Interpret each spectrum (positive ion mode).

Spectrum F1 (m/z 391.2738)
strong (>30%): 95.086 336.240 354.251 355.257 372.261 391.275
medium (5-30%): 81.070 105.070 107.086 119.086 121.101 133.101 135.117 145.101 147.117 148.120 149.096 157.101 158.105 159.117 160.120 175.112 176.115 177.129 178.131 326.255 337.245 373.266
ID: Fragments with one fitting formula: 159.117 C12H15+, 157.101 C12H13+, 149.096 C10H13O+, 147.117 C11H15+, 145.101 C11H13+, 135.117 C10H15+, 133.101 C10H13+, 121.101 C9H13+, 119.086 C9H11+, 107.086 C8H11+, 105.070 C8H9+, 95.086 C7H11+, 81.070 C6H9+. Formula: undetermined. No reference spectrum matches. Retention time: 5.5 min.

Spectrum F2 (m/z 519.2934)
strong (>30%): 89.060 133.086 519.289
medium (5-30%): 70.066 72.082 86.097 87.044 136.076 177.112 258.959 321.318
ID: Fragments with one fitting formula: 136.076 C8H10NO+, 133.086 C6H13O3+, 89.060 C4H9O2+, 87.044 C4H7O2+, 86.097 C5H12N+, 70.066 C4H8N+. Formula: undetermined. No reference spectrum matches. Retention time: 2.9 min.

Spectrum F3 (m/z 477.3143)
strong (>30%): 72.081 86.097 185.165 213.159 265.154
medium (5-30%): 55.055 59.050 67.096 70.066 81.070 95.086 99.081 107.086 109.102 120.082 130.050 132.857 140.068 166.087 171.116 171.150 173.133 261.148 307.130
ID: Candidate ion formulas, none certain: C27H45N2O3S+ (score 0.50, explains 78%). Top candidate: [M+H]+ of C27H44N2O3S. Under C27H45N2O3S+: peaks explained: 261.148 C16H21O3+, 213.159 C11H21N2O2+, 185.165 C10H21N2O+, 173.133 C13H17+, 171.150 C9H19N2O+, 166.087 C9H12NO2+, 130.050 C5H8NO3+, 120.082 C8H10N+, 109.102 C8H13+, 107.086 C8H11+, 99.081 C6H11O+, 95.086 C7H11+, 86.097 C5H12N+, 81.070 C6H9+, 72.081 C4H10N+, 70.066 C4H8N+, 59.050 C3H7O+, 55.055 C4H7+. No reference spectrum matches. Retention time: 3.4 min.

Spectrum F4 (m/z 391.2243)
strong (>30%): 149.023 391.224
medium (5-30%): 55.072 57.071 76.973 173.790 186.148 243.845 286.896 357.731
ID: Tentative composition C24H32NaO3+. This ion alone may not settle the call. Retention time: 6.1 min.

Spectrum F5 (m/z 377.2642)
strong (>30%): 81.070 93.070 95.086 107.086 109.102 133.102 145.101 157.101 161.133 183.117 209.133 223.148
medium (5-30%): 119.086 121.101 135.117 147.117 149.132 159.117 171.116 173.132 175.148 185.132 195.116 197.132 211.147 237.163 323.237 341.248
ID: Fragments with one fitting formula: 161.133 C12H17+, 159.117 C12H15+, 157.101 C12H13+, 149.132 C11H17+, 147.117 C11H15+, 145.101 C11H13+, 135.117 C10H15+, 133.102 C10H13+, 121.101 C9H13+, 119.086 C9H11+, 109.102 C8H13+, 107.086 C8H11+, 95.086 C7H11+, 93.070 C7H9+, 81.070 C6H9+. Candidate ion formulas, none certain: C18H37N2O6+ (score 0.25, explains 81%). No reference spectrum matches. Retention time: 4.0 min.

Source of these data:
Organism or sample type: Rattus norvegicus
Acquired on: Q Exactive
Time: time point 3
Sleep: sleep deprivation
Extract: methanol-water methanol-water (1:1)
Strain: Sprague Dawley
Latitude and longitude as deposited: 42.06 N, 87.67 W
Material: feces
Treatment: control diet
Method: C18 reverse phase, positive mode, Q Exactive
Study: ONR Primary - Stool and Plasma
